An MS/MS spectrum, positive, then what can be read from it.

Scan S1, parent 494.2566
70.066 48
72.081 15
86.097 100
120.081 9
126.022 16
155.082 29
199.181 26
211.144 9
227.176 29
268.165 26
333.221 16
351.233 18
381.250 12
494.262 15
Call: Ion formula probably C26H40NO6S+. Class: Steroids and steroid derivatives. A better scan would help confirm this. Estimated probability 0.84. RT = 3.7 min.
Peaks:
494.262: C26H40NO6S+ precursor
381.250: C25H35NS+•
351.233: C24H31O2+
333.221: C24H29O+
126.022: C2H8NO3S+
120.081: C8H10N+
86.097: C5H12N+
72.081: C4H10N+
70.066: C4H8N+

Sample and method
Species: Mus musculus
MS platform: Q Exactive
Preparation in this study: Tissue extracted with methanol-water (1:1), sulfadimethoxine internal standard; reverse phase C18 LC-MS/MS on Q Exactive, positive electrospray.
Run details: extract: methanol-water (1:1); material: duodenum; method: reverse phase C18, positive ESI, Q Exactive
Title: ABX 3D Mouse Plates 1-16
